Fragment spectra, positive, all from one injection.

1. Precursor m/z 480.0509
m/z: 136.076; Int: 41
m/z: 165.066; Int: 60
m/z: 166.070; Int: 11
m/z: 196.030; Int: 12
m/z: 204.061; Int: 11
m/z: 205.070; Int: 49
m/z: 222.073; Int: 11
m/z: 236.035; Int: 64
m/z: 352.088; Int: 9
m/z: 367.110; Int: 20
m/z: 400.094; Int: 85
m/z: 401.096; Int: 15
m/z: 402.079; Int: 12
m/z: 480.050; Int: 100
Mass differences fit SO3 to 400.094. By mass alone: 136.076 C8H10NO+. Formula: undetermined. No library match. tR 234 s.

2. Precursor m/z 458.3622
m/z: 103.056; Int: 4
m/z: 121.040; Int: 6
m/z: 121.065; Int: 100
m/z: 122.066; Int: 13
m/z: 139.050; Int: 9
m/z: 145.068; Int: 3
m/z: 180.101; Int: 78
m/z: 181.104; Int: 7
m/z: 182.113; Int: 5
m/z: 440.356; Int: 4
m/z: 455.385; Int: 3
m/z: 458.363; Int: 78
By mass alone: 139.050 C6H7N2O2+, 121.065 C8H9O+. Formula: undetermined. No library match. tR 446 s.

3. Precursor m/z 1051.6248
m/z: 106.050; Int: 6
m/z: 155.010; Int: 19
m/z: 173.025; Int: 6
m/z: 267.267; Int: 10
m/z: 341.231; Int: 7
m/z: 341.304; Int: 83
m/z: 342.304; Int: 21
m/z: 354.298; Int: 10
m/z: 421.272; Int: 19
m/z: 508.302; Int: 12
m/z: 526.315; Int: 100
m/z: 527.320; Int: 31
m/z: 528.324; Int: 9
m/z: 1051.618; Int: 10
Composition C48H97N2O18P2+; not identified further. tR 462 s.
Annotated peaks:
106.050 C3H8NO3+
155.010 C3H8O5P+
267.267 C18H35O+
341.231 C19H33O5+
341.304 C21H41O3+
354.298 C21H40NO3+
1051.618 C48H97N2O18P2+ precursor

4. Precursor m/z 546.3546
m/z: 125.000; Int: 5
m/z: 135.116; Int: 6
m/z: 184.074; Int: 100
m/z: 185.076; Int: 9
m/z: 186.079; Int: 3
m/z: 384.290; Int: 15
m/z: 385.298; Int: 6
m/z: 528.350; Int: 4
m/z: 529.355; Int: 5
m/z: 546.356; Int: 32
Likely formula C28H52NO7P ([M+H]+, ion C28H53NO7P+). A better scan would help confirm this. tR 408 s.
Annotated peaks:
125.000 C2H6O4P+
135.116 C10H15+
184.074 C5H15NO4P+
384.290 C25H38NO2+ loss of C3H15O5P
546.356 C28H53NO7P+ precursor

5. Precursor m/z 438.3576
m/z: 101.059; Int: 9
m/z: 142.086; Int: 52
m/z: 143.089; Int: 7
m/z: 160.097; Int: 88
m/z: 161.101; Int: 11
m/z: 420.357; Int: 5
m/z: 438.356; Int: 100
Likely formula C26H47NO4 ([M+H]+, ion C26H48NO4+). tR 416 s.
Annotated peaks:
101.059 C5H9O2+
142.086 C7H12NO2+
160.097 C7H14NO3+
438.356 C26H48NO4+ precursor

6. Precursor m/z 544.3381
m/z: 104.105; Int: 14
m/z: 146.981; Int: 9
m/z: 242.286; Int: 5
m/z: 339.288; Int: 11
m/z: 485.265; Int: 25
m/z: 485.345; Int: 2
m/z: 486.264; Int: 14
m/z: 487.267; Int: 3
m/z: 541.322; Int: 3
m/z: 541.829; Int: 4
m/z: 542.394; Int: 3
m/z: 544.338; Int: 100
Likely formula C26H52NO7P ([M+Na]+, ion C26H52NNaO7P+). tR 433 s.

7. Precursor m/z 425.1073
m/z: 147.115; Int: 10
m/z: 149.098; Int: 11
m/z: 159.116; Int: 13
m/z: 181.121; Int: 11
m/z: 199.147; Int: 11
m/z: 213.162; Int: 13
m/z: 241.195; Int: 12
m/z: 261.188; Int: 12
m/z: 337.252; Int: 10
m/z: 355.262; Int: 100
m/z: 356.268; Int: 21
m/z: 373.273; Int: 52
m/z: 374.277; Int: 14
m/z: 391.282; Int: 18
By mass alone: 159.116 C12H15+. Formula: undetermined. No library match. tR 280 s.

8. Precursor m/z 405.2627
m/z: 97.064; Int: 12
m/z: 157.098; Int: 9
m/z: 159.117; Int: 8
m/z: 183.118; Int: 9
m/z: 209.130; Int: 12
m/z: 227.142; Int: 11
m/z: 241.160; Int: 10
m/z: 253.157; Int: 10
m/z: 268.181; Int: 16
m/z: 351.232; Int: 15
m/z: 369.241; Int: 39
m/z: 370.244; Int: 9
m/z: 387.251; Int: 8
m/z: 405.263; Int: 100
Composition C24H37O5+; not identified further. A better scan would help confirm this. tR 288 s.

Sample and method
Organism or sample type: Homo sapiens
Instrument: maXis
Study design: Fecal samples from people with cystic fibrosis were profiled by LC-MS for GNPS analysis.
Material: feces
Clinical group: cystic fibrosis
Study: CF Fecal study
Repository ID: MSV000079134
